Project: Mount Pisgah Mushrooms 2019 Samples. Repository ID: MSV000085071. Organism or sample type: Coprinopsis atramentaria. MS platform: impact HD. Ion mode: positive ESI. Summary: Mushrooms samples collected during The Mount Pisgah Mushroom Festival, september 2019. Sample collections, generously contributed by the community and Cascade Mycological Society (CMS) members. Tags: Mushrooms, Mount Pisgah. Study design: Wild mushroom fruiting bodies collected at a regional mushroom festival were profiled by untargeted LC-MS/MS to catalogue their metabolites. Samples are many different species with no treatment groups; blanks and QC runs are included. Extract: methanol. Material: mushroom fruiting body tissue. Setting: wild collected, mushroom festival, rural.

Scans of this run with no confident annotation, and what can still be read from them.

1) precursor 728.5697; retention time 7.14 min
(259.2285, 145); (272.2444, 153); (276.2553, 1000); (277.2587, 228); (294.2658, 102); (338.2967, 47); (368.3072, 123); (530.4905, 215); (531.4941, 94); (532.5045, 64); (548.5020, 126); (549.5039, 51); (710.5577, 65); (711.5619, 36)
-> Best ion formula, uncertain: C41H78NO9+. A better scan would help confirm this.

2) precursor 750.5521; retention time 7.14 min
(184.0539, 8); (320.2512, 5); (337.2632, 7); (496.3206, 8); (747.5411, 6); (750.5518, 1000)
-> Best ion formula, uncertain: C41H77NNaO9+. A better scan would help confirm this.

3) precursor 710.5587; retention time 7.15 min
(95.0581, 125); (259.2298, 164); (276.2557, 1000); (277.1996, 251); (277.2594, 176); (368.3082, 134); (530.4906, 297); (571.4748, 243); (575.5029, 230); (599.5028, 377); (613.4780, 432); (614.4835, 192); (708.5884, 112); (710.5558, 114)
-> Best ion formula, uncertain: C41H76NO8+. A better scan would help confirm this.

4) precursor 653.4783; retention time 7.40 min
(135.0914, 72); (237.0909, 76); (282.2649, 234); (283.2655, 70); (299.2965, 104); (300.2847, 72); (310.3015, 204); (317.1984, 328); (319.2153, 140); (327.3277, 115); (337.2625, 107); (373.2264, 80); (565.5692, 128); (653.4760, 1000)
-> Small ions: 135.0914 C8H11N2+.

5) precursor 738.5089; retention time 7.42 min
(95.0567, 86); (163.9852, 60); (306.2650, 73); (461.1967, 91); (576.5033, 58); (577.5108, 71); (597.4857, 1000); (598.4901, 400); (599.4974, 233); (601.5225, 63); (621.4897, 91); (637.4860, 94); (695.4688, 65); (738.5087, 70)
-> Best ion formula, uncertain: C41H73NO8P+.

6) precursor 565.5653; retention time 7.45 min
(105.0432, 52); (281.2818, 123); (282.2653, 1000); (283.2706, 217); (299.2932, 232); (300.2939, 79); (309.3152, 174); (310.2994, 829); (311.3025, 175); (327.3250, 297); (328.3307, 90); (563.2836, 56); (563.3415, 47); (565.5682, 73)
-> Ranked ion formulas (unconfirmed): C36H73N2O2+ (52% of fragment height).

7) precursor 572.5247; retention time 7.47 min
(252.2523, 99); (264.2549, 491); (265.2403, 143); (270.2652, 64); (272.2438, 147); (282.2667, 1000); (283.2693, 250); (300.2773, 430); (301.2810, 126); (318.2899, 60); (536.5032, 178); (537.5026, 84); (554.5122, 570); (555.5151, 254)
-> Neutral losses: H2O to 554.5122, 2 H2O to 536.5032.

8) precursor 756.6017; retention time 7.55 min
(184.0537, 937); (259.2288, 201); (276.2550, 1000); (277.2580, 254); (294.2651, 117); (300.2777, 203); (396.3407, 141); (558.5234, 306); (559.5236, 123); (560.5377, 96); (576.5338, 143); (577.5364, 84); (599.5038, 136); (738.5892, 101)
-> Best ion formula, uncertain: C43H82NO9+. A better scan would help confirm this.

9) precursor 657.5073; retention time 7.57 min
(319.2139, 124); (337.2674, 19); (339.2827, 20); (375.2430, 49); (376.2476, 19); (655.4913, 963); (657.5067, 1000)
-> Best ion formula, uncertain: C39H70NaO6+. The call may need more than this one scan.

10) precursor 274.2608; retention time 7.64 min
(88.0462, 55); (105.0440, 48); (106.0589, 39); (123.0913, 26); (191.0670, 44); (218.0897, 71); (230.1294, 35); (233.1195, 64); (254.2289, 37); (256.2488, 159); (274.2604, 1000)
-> Neutral losses: H2O to 256.2488.

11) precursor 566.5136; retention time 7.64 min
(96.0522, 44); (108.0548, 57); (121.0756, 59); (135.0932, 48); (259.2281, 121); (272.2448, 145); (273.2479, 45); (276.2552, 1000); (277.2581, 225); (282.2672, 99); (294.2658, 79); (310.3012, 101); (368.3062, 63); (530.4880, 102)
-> Small ions: 121.0756 C7H9N2+, 108.0548 C5H6N3+.

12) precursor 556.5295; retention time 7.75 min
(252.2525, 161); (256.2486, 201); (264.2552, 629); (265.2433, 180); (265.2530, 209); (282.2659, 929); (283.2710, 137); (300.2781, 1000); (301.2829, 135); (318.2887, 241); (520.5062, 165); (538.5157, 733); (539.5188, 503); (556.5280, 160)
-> Neutral losses: H2O to 538.5157, 2 H2O to 520.5062.

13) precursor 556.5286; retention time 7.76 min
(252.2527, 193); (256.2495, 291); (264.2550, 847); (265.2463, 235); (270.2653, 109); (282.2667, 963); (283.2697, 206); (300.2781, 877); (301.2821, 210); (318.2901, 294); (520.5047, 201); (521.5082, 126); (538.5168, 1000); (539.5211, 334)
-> Neutral losses: H2O to 538.5168, 2 H2O to 520.5047.

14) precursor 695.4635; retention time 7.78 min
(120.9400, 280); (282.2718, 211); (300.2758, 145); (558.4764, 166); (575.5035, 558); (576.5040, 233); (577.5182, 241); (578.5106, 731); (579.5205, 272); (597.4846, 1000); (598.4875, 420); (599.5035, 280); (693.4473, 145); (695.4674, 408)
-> Ion C37H69NaO8P+, likely [M+Na]+ of C37H69O8P; structure open.

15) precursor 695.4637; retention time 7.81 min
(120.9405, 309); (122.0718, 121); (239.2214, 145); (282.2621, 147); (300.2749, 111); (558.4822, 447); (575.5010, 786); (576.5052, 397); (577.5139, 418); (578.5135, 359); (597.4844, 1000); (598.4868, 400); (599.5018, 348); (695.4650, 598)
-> Ion C37H69NaO8P+, likely [M+Na]+ of C37H69O8P; structure open.

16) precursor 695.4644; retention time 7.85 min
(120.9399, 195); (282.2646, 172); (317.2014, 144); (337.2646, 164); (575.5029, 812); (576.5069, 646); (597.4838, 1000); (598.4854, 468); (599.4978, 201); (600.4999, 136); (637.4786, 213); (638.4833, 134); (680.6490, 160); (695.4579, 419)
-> Probably PA 34:2, C37H69O8P, as [M+Na]+. Estimated probability 0.85.
Assigned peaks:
575.5029: C35H68NaO4+
597.4838: C37H66NaO4+ (loss of H3PO4)
599.4978: C37H68NaO4+ (loss of HO4P)
695.4579: C37H69NaO8P+ (precursor)

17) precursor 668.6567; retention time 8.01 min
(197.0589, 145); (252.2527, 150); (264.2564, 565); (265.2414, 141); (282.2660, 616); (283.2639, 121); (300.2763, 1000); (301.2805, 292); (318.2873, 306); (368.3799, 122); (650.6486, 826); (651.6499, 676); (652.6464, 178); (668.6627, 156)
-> Best ion formula, uncertain: C42H86NO4+. Much of the strong signal is not assigned to this ion.

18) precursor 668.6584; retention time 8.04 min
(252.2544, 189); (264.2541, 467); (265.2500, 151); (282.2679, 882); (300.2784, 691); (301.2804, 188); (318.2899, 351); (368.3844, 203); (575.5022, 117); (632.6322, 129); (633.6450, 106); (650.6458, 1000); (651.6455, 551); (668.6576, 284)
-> Ion C42H86NO4+, likely [M+H]+ of C42H85NO4; structure open.

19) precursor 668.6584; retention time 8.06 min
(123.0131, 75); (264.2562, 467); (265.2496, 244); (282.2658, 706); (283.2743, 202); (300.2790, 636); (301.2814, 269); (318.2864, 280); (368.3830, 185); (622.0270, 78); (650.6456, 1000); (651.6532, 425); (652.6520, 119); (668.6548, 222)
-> Ion C42H86NO4+, likely [M+H]+ of C42H85NO4; structure open.

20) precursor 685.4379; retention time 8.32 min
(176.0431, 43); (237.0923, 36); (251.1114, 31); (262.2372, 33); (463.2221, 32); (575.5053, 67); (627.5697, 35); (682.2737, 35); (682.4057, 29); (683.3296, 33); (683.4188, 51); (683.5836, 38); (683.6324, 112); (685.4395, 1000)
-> Best ion formula, uncertain: C42H63NaO4P+. This ion alone may not settle the call.

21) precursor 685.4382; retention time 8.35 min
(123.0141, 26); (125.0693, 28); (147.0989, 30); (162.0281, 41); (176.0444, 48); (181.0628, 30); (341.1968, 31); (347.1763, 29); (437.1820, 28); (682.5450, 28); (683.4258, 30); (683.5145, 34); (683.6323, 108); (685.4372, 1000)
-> Best ion formula, uncertain: C42H63NaO4P+. This ion alone may not settle the call.

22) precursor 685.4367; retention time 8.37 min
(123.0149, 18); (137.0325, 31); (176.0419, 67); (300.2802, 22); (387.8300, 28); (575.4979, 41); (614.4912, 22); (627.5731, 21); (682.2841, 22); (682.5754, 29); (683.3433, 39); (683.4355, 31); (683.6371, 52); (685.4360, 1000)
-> Best ion formula, uncertain: C42H63NaO4P+. This ion alone may not settle the call.

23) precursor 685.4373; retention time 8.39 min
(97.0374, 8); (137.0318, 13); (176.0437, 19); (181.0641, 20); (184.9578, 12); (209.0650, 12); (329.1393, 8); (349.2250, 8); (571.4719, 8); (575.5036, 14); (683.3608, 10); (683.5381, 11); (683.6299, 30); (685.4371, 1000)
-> Best ion formula, uncertain: C42H63NaO4P+. This ion alone may not settle the call.

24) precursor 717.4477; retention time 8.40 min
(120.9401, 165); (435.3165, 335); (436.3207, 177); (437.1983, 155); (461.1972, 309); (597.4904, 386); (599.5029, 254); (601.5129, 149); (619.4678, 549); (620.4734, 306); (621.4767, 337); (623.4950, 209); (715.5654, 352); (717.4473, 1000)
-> Probably PA 36:5, C39H67O8P, as [M+Na]+.

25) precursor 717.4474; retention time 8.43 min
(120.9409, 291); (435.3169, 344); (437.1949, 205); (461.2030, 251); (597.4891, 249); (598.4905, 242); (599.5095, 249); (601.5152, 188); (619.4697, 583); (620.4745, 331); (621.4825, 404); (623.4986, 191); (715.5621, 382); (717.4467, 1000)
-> Probably PA 36:5, C39H67O8P, as [M+Na]+.

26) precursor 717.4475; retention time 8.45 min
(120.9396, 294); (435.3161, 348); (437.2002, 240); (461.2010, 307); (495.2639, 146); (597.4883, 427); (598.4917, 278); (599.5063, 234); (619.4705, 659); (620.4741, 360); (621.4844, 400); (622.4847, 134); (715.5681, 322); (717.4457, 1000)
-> Probably PA 36:5, C39H67O8P, as [M+Na]+.

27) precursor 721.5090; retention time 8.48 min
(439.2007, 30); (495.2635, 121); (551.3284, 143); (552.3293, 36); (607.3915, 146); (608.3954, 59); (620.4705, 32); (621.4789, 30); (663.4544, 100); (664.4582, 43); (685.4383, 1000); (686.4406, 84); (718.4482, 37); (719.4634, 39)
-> Best ion formula, uncertain: C44H70N2O4P+. This ion alone may not settle the call. Much of the strong signal is not assigned to this ion.

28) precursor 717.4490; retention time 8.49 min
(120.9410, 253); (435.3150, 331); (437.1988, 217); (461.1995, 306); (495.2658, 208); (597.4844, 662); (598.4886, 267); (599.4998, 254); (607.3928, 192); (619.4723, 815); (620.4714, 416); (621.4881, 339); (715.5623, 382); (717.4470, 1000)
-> Probably PA 36:5, C39H67O8P, as [M+Na]+.

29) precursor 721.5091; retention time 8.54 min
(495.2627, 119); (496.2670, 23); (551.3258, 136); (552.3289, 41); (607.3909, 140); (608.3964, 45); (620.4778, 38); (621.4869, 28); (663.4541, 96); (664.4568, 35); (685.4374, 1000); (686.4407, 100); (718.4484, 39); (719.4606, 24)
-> Best ion formula, uncertain: C44H70N2O4P+. This ion alone may not settle the call. Much of the strong signal is not assigned to this ion.
